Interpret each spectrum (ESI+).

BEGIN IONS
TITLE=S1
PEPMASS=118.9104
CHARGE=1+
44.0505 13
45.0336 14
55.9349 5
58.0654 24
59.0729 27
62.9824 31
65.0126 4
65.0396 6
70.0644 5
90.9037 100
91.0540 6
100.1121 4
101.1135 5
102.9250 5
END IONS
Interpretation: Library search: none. Formula: undetermined. It comes off at 1.7 min.

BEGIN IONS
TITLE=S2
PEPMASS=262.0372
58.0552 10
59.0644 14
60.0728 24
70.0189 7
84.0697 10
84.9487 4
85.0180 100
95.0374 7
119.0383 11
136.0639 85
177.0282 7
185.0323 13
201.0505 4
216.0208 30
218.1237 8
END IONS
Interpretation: Ion formula C9H12NO6S+; adduct and structure open. This scan alone may not settle the call. It comes off at 1.7 min.

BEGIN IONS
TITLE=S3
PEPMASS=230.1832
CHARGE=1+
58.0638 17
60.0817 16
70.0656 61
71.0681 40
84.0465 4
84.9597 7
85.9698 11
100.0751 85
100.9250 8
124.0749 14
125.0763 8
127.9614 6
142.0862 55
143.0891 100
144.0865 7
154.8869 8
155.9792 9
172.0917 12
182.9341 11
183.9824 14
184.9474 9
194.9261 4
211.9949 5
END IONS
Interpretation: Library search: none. Formula: undetermined. Fragments with one fitting formula: 60.0817 C3H10N+, 58.0638 C3H8N+. It comes off at 2.3 min.

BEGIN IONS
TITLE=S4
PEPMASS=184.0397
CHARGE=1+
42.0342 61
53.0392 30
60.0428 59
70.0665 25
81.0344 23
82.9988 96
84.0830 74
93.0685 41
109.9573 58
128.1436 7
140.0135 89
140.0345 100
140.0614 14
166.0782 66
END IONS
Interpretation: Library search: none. Formula: undetermined. Fragments with one fitting formula: 81.0344 C5H5O+, 42.0342 C2H4N+. It comes off at 2.5 min.

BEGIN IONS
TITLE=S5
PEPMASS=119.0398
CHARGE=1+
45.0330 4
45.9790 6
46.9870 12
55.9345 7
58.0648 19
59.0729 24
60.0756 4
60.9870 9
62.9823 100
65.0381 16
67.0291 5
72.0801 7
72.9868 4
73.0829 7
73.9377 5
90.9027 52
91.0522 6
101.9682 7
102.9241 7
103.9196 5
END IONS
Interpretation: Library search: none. Formula: undetermined. Fragments with one fitting formula: 58.0648 C3H8N+. It comes off at 2.7 min.

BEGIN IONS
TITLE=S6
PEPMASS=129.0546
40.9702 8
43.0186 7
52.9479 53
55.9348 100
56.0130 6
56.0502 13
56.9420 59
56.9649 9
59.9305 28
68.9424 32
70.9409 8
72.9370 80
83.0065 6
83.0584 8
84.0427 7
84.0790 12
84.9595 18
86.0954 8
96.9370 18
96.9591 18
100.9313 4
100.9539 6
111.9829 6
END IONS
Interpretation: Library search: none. Formula: undetermined. Fragments with one fitting formula: 56.0502 C3H6N+, 56.0130 C2H2NO+, 43.0186 C2H3O+. It comes off at 3.0 min.

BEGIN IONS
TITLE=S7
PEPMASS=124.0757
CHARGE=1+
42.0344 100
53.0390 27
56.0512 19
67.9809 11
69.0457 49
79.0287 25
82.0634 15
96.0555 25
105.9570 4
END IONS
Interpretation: Likely formula C7H9NO ([M+H]+, ion C7H10NO+). Some main peaks are unassigned, so the spectrum may be mixed. It comes off at 3.1 min.

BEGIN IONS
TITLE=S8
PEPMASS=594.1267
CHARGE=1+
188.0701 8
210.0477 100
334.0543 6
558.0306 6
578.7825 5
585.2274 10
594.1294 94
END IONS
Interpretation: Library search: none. Formula candidates: C26H28NO13S+, score 0.21. It comes off at 3.1 min.

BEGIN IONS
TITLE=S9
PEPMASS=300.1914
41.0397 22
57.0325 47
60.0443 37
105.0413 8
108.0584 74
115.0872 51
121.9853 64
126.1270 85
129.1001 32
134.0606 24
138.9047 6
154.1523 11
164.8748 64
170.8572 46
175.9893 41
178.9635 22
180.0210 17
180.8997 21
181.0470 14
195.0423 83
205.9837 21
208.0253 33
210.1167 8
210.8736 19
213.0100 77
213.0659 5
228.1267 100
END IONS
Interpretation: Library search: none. Formula: undetermined. Fragments with one fitting formula: 126.1270 C8H16N+, 115.0872 C5H11N2O+, 60.0443 C2H6NO+, 57.0325 C3H5O+, 41.0397 C3H5+. It comes off at 3.5 min.

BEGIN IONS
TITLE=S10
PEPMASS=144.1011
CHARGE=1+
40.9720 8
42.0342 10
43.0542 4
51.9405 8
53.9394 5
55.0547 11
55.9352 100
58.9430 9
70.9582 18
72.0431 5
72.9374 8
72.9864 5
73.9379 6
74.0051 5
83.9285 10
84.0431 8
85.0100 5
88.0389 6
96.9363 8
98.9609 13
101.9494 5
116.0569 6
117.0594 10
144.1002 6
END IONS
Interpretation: Ion formula C7H14NO2+; adduct and structure open. This scan alone may not settle the call. Some main peaks are unassigned, so the spectrum may be mixed. It comes off at 4.3 min.

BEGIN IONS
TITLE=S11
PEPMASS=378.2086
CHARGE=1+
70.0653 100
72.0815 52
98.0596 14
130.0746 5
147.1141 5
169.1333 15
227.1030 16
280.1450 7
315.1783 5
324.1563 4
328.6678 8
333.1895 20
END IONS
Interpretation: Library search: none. Formula: undetermined. Fragments with one fitting formula: 72.0815 C4H10N+, 70.0653 C4H8N+. Possible markers: 70.0653 (proline immonium). It comes off at 4.6 min.

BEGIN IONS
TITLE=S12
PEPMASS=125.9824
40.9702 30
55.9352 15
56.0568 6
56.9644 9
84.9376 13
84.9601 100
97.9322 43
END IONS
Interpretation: Likely inorganic or metal-containing ion. Estimated probability 0.80. It comes off at 5.7 min.

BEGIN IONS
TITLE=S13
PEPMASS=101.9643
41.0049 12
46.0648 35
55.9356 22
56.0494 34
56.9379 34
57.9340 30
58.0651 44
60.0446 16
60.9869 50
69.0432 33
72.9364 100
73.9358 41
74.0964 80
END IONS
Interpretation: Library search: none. Formula: undetermined. It comes off at 5.9 min.

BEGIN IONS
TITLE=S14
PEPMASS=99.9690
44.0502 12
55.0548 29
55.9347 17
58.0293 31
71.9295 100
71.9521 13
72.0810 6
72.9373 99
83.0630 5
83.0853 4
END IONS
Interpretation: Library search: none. Formula: undetermined. It comes off at 6.5 min.

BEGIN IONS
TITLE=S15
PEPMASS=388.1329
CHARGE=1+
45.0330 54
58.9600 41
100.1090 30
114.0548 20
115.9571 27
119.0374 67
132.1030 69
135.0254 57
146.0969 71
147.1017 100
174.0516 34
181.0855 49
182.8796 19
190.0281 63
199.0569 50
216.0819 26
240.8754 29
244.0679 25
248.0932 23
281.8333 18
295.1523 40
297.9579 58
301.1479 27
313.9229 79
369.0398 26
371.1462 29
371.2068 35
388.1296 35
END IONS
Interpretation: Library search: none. Formula: undetermined. Fragments with one fitting formula: 146.0969 C10H12N+, 114.0548 C5H8NO2+, 45.0330 C2H5O+. It comes off at 6.9 min.

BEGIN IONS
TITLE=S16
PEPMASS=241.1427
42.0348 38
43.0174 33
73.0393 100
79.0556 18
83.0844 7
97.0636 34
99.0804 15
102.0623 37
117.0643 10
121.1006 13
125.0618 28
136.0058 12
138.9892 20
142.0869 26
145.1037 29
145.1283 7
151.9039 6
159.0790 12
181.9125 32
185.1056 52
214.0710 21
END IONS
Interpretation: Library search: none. Formula: undetermined. Fragments with one fitting formula: 121.1006 C9H13+, 83.0844 C6H11+, 43.0174 C2H3O+, 42.0348 C2H4N+. It comes off at 8.2 min.

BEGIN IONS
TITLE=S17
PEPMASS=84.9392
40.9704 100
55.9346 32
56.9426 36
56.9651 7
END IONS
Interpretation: Likely inorganic or metal-containing ion. Estimated probability 0.80. It comes off at 8.4 min.

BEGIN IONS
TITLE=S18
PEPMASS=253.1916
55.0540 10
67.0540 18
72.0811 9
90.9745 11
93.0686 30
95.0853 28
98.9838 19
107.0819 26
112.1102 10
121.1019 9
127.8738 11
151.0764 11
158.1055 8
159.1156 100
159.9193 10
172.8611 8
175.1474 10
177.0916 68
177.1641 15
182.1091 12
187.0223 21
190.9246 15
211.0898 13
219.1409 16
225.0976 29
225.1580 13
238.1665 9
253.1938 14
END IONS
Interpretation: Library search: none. Formula candidates: C14H25N2O2+, score 0.24. Fragments with one fitting formula: 151.0764 C9H11O2+, 121.1019 C9H13+, 95.0853 C7H11+, 72.0811 C4H10N+, 67.0540 C5H7+, 55.0540 C4H7+. It comes off at 8.6 min.

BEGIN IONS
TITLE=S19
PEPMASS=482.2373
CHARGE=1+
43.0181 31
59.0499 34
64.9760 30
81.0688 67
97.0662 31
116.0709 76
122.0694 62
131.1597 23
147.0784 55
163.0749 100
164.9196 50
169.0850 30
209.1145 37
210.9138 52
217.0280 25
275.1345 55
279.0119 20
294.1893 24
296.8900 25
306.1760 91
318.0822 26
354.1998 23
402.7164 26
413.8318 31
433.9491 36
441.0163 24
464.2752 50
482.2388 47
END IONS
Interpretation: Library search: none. Formula: undetermined. Fragments with one fitting formula: 116.0709 C5H10NO2+, 59.0499 C3H7O+, 43.0181 C2H3O+. It comes off at 8.6 min.

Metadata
Species: Homo sapiens
Acquired on: 6545 Q-TOF LC/MS
Study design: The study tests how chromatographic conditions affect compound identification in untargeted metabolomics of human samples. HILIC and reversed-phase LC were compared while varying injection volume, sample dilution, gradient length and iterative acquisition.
Method: reversed-phase LC
Dose: 5 uL injection
Dataset: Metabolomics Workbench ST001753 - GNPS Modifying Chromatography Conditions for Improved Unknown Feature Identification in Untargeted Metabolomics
